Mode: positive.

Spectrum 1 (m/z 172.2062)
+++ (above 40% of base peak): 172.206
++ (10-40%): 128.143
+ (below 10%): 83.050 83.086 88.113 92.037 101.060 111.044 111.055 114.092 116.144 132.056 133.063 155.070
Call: Ion C11H26N+, likely [M+H]+ of C11H25N; structure open. A better scan would help confirm this. Observed at 9.4 min.
Peak assignments: m/z 83.086 C6H11+ loss of C5H15N | m/z 88.113 C5H14N+ loss of C6H12 | m/z 116.144 C7H18N+ loss of C4H8 | m/z 128.143 C8H18N+ loss of C3H8 | m/z 172.206 precursor

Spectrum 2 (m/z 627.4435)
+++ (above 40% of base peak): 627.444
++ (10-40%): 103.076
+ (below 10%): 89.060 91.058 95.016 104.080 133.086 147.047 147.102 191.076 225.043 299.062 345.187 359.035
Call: Tentative composition C33H64NaO9+. Observed at 8.8 min.
Candidates for C33H64O9 [M+Na]+, with the chance of each: CCCCCCCCC=CCCCCCCCC(=O)OCCOCCOCCOCCOCCOCCOCCOC (in silico) 0.15 | not listed 0.85
Peak assignments: m/z 103.076 C5H11O2+ | m/z 147.102 C7H15O3+ | m/z 345.187 C15H30NaO7+ | m/z 627.444 precursor

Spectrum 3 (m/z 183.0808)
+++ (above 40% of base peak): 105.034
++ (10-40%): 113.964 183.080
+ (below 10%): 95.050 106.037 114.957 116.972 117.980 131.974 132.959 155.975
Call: Likely Benzophenone, O=C(c1ccccc1)c1ccccc1 (C13H10O, [M+H]+). Observed at 8.9 min.
Candidates for C13H10O [M+H]+, with the chance of each: Benzophenone, O=C(c1ccccc1)c1ccccc1 0.78 | not listed 0.22
Peak assignments: m/z 95.050 C6H7O+ loss of C7H4 | m/z 105.034 C7H5O+ benzoyl | m/z 183.080 precursor

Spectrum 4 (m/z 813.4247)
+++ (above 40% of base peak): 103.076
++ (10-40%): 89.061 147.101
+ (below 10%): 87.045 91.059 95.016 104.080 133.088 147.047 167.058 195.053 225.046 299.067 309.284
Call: Fragments with one fitting formula: 89.061 C4H9O2+, 87.045 C4H7O2+. Observed at 10.7 min.

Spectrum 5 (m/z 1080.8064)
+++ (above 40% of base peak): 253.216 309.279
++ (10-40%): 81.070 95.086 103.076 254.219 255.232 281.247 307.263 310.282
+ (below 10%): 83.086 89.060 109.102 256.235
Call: Fragments with one fitting formula: 89.060 C4H9O2+, 83.086 C6H11+. Observed at 10.5 min.

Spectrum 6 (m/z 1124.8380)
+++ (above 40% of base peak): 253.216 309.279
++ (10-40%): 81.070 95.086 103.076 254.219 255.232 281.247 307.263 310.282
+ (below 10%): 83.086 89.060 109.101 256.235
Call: Fragments with one fitting formula: 89.060 C4H9O2+, 83.086 C6H11+. Observed at 10.4 min.

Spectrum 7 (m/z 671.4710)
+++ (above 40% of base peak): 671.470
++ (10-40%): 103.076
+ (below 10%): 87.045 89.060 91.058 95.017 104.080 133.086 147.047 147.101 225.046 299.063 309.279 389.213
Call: Tentative composition C35H68NaO10+. Observed at 8.7 min.
Candidates for C35H68O10 [M+Na]+, with the chance of each: CCCCCCCCC=CCCCCCCCC(=O)OCCOCCOCCOCCOCCOCCOCCOCCOC (in silico) 0.15 | not listed 0.85
Peak assignments: m/z 87.045 C4H7O2+ | m/z 103.076 C5H11O2+ | m/z 147.101 C7H15O3+ | m/z 389.213 C17H34NaO8+ | m/z 671.470 precursor

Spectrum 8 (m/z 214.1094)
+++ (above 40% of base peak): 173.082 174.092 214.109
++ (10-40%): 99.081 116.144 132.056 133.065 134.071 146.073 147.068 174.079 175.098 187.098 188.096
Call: The ion is C11H12N5+. A better scan would help confirm this. Observed at 10.7 min.
Peak assignments: m/z 132.056 C7H6N3+ loss of C4H6N2 | m/z 134.071 C7H8N3+ loss of C4H4N2 | m/z 146.073 C8H8N3+ loss of C3H4N2 | m/z 147.068 C7H7N4+ loss of C4H5N | m/z 174.079 C8H8N5+ loss of C3H4 | m/z 187.098 C10H11N4+ loss of HCN | m/z 188.096 C9H10N5+ loss of C2H2 | m/z 214.109 precursor

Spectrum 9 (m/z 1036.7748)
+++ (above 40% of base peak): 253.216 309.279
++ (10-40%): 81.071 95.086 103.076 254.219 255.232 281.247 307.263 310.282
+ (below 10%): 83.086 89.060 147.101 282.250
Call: Fragments with one fitting formula: 89.060 C4H9O2+, 83.086 C6H11+, 81.071 C6H9+. Observed at 10.5 min.

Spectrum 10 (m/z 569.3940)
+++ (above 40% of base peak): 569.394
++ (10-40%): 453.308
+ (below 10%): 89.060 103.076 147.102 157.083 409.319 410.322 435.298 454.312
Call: Tentative composition C32H54N2NaO5+. Another ion of the same compound would help confirm this. Observed at 8.4 min.
Peak assignments: m/z 103.076 C5H11O2+ | m/z 147.102 C7H15O3+ | m/z 157.083 C6H14NaO3+ | m/z 435.298 C26H40N2NaO2+ | m/z 453.308 C26H42N2NaO3+ | m/z 569.394 precursor

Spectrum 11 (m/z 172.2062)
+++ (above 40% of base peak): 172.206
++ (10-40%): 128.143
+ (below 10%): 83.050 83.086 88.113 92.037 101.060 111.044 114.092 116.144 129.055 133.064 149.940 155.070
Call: Ion C11H26N+, likely [M+H]+ of C11H25N; structure open. Likely class: Organonitrogen compounds. Observed at 9.0 min.
Peak assignments: m/z 83.086 C6H11+ loss of C5H15N | m/z 88.113 C5H14N+ loss of C6H12 | m/z 116.144 C7H18N+ loss of C4H8 | m/z 128.143 C8H18N+ loss of C3H8 | m/z 172.206 precursor

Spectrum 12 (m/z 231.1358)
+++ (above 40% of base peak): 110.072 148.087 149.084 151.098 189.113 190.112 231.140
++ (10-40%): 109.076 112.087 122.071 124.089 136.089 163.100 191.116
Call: No confident match or formula. Observed at 10.7 min.

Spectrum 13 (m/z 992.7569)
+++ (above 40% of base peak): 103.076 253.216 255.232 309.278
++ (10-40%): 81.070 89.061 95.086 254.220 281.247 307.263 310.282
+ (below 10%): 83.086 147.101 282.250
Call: Fragments with one fitting formula: 89.061 C4H9O2+, 83.086 C6H11+. Observed at 10.5 min.

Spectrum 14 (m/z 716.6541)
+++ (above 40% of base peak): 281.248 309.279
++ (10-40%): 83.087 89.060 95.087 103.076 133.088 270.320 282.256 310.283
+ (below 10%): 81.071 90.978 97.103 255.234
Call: Fragments with one fitting formula: 97.103 C7H13+, 95.087 C7H11+, 89.060 C4H9O2+, 83.087 C6H11+, 81.071 C6H9+. Observed at 10.8 min.

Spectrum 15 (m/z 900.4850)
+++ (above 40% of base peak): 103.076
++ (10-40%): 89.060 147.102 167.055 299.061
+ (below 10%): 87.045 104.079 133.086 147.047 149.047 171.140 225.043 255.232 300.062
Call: Fragments with one fitting formula: 171.140 C10H19O2+, 89.060 C4H9O2+. Observed at 9.2 min.

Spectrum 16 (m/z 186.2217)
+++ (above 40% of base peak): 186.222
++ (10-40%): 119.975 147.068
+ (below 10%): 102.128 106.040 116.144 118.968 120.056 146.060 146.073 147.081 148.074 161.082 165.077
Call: Tentative composition C12H28N+. Possibly formed in the source. Observed at 10.3 min.

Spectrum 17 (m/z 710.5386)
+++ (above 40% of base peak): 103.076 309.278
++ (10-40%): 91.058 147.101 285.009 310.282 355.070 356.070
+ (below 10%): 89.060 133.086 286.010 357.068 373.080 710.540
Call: Tentative composition C37H76NO11+. Observed at 8.7 min.
Candidates for C37H72O11 [M+NH4]+, with the chance of each: CCCCCCCCC=CCCCCCCCC(=O)OCCOCCOCCOCCOCCOCCOCCOCCOCCOC (in silico) 0.13 | not listed 0.87
Peak assignments: m/z 103.076 C5H11O2+ | m/z 147.101 C7H15O3+ | m/z 309.278 C20H37O2+ | m/z 710.540 precursor

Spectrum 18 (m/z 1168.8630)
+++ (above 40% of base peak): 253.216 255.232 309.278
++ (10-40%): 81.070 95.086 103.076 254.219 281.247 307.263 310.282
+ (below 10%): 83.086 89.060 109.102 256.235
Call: Fragments with one fitting formula: 89.060 C4H9O2+, 83.086 C6H11+. Observed at 10.4 min.

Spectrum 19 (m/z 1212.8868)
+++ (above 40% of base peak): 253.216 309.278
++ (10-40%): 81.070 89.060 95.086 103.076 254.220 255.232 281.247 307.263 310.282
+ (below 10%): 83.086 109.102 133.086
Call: Fragments with one fitting formula: 89.060 C4H9O2+, 83.086 C6H11+. Observed at 10.4 min.

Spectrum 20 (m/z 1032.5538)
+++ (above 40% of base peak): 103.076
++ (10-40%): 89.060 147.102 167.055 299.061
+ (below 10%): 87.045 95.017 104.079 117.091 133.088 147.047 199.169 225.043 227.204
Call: Fragments with one fitting formula: 89.060 C4H9O2+, 87.045 C4H7O2+. Observed at 9.0 min.

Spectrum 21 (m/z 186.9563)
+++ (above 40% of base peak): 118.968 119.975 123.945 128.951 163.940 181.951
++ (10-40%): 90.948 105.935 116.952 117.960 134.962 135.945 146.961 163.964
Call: Reads as inorganic or metal-containing ion. Observed at 11.1 min.

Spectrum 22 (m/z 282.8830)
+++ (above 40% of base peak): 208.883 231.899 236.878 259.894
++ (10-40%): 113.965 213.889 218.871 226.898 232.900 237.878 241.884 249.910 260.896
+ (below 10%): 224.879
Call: Reads as inorganic or metal-containing ion. Observed at 11.2 min.

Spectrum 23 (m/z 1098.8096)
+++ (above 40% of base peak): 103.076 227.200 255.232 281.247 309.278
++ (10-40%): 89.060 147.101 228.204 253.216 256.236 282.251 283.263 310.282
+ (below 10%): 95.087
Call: Fragments with one fitting formula: 95.087 C7H11+, 89.060 C4H9O2+. Observed at 10.4 min.

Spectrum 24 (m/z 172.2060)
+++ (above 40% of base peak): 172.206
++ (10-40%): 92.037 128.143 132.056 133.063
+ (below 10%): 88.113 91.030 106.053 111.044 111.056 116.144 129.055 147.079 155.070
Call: Tentative composition C11H26N+. This spectrum alone may not be enough to confirm it. Observed at 10.4 min.

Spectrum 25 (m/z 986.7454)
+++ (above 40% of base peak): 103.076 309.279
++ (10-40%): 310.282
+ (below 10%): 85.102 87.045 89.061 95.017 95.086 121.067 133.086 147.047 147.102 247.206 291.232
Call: Tentative composition C55H104NO13+. Observed at 10.6 min.
Candidates for C55H100O13 [M+NH4]+, with the chance of each: CCCCCCCCC=CCCCCCCCC(=O)OCCOCCOCCOCCOCCOCCOCCOCCOCCOCCOCCOc1ccc(CCCCCCCCC)cc1 (in silico) 0.17 | not listed 0.83
Peak assignments: m/z 85.102 C6H13+ | m/z 87.045 C4H7O2+ | m/z 95.086 C7H11+ | m/z 103.076 C5H11O2+ | m/z 121.067 C8H9O+ | m/z 147.102 C7H15O3+ | m/z 247.206 C17H27O+ | m/z 291.232 C19H31O2+ | m/z 309.279 C20H37O2+

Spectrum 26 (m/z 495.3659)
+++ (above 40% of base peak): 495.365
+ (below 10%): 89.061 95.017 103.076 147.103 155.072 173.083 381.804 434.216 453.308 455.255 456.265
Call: Tentative composition C27H52NaO6+. Another ion of the same compound would help confirm this. Observed at 9.0 min.

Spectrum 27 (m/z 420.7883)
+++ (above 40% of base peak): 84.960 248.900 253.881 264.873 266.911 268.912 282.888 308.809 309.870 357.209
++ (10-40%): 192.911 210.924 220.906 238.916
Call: Reads as inorganic or metal-containing ion. Observed at 11.0 min.

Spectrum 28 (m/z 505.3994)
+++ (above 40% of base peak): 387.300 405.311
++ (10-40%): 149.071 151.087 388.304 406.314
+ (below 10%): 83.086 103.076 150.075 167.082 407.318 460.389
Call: Fragments with one fitting formula: 83.086 C6H11+. Tentative formulas, best first: C30H53N2O4+ 0.36. Observed at 8.5 min.

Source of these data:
Sample origin: Homo sapiens
Acquired on: Q Exactive
Study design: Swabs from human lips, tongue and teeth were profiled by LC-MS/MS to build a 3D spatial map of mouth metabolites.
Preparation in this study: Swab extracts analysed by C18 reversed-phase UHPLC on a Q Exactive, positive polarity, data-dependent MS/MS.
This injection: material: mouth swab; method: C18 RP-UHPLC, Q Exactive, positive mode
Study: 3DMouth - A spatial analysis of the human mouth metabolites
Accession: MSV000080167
